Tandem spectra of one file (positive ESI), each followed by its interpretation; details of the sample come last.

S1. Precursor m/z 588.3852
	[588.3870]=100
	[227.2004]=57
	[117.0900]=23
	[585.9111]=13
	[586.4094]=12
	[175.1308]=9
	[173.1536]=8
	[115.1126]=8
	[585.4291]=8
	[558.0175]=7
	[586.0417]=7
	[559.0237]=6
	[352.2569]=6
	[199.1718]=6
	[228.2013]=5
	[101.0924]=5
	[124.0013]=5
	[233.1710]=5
Ion formula probably C34H54NO7+. A better scan would help confirm this. Confidence 0.82. RT = 8.6 min.
Possible structures for C34H50O7 [M+NH4]+ (probability): carbenoxolone, CC1(C(=O)O)CCC2(C)CCC3(C)C(=CC(=O)C4C5(C)CCC(OC(=O)CCC(=O)O)C(C)(C)C5CCC43C)C2C1 (25%); something else (75%)

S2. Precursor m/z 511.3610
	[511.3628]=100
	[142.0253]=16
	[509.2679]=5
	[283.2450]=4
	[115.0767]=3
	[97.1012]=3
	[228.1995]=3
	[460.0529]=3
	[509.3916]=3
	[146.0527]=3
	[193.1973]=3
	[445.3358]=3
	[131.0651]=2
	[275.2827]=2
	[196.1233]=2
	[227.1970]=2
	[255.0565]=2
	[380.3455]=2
Small ions: 97.1012 C7H13+. RT = 8.6 min

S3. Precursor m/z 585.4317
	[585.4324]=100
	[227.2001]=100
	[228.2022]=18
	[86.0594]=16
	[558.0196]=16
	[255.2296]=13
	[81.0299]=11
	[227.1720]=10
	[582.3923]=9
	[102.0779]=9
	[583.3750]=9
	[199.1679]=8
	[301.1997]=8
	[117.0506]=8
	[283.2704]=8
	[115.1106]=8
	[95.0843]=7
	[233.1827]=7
Ion formula probably C31H62NaO8+. A better scan would help confirm this. Confidence 0.79. RT = 8.6 min

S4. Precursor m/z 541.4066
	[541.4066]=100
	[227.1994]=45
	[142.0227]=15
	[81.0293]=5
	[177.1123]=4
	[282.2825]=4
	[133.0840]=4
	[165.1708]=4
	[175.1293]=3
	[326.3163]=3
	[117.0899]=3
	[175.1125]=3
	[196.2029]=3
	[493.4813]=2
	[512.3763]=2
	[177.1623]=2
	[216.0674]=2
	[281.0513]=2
Tentatively CCCCCCCCCCCCCCCCCC(=O)OCCOCCOCCOCCOCCOC or a related isomer (C29H58O7, [M+Na]+). This ion alone may not settle the call. Confidence 0.53. RT = 8.6 min

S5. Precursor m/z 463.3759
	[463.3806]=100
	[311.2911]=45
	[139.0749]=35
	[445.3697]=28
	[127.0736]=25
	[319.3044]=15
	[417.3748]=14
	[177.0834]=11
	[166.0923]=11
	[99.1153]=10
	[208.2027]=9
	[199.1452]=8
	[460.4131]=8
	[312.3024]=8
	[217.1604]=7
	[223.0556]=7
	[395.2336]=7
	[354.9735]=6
Small ions: 99.1153 C7H15+. RT = 8.5 min

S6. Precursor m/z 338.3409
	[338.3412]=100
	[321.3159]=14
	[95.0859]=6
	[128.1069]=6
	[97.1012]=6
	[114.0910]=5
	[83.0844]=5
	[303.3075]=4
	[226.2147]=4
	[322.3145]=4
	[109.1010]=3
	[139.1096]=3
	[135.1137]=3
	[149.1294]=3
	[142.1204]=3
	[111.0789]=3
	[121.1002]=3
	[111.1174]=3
The ion is C22H44NO+. A better scan would help confirm this. RT = 8.4 min

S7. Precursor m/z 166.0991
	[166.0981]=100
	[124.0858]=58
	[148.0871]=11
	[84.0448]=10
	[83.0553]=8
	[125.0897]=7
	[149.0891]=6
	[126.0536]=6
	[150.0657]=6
Mass differences fit H2O to 148.0871. Small ions: 84.0448 C4H6NO+. RT = 8.4 min

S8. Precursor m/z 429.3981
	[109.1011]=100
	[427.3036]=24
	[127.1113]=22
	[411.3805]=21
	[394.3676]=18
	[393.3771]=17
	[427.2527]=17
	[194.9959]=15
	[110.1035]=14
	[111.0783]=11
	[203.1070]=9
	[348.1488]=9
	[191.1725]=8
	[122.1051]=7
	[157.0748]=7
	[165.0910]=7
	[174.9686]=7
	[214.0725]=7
Mass differences fit 2 H2O to 393.3771. Small ions: 165.0910 C10H13O2+, 157.0748 C10H9N2+, 109.1011 C8H13+. RT = 8.4 min

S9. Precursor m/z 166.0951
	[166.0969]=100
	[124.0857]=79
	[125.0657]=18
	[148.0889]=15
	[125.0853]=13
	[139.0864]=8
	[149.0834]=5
Small ions: 124.0857 C6H10N3+. RT = 8.4 min

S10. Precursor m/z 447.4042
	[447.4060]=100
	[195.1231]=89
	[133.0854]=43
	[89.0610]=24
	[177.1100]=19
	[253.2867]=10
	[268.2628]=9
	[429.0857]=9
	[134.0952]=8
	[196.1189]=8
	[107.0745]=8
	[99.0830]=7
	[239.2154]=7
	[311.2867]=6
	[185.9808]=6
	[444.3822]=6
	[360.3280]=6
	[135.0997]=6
Small ions: 135.0997 C6H15O3+, 134.0952 C9H12N+. RT = 8.5 min

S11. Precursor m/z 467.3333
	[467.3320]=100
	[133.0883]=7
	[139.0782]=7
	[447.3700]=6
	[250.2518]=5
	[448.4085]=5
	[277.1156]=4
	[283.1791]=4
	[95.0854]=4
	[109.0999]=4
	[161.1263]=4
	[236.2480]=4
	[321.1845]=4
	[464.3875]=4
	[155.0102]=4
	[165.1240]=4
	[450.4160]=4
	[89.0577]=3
Ion formula probably C25H48NaO6+. This ion alone may not settle the call. RT = 8.5 min

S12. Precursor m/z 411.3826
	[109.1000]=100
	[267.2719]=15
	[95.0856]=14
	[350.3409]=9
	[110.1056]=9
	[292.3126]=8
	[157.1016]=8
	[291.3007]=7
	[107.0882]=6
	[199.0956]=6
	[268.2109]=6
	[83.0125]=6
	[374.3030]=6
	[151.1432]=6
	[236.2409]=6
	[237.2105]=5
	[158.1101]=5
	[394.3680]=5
Fragments: 109.1000 C8H13+, 95.0856 C7H11+. Ion formula probably C26H51O3+. Confidence 0.82. RT = 8.4 min.
Possible structures for C26H50O3 [M+H]+ (probability): 4-(oxolan-2-yl)butan-2-yl octadecanoate, CCCCCCCCCCCCCCCCCC(=O)OC(C)CCC1CCCO1 (15%); 6-(oxiran-2-yl)hexyl octadecanoate, CCCCCCCCCCCCCCCCCC(=O)OCCCCCCC1CO1 (6%); octyl (Z,12R)-12-hydroxyoctadec-9-enoate, CCCCCCCCOC(=O)CCCCCCCC=CCC(O)CCCCCC (4%); something else (75%)

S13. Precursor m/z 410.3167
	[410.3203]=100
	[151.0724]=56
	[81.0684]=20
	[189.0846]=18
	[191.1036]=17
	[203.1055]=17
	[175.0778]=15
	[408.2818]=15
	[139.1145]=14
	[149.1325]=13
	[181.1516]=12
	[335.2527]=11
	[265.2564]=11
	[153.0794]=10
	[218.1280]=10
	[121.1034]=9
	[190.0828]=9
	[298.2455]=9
Small ions: 149.1325 C11H17+. RT = 8.5 min

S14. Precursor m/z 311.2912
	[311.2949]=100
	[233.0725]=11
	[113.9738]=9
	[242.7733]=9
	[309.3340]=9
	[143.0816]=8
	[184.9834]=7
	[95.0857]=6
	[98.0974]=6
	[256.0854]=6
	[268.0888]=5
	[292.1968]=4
Ion formula probably C20H39O2+. A better scan would help confirm this. RT = 8.5 min

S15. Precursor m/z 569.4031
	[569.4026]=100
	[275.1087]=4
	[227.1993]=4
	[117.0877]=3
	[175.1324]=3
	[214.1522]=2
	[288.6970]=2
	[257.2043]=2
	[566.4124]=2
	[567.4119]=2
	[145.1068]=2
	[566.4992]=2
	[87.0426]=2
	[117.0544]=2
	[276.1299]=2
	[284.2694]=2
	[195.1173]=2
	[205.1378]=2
Ion formula probably C30H58NaO8+. A better scan would help confirm this. RT = 8.5 min

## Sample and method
Organism or sample type: Homo sapiens
MS platform: maXis impact HD
Study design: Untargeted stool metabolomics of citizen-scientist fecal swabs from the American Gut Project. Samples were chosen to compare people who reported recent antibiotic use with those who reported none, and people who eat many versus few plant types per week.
Extract: 90% ethanol-water
Material: stool (fecal swab)
Method: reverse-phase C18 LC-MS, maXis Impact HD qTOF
Study: American Gut Phase 1 - Metabolomics
MassIVE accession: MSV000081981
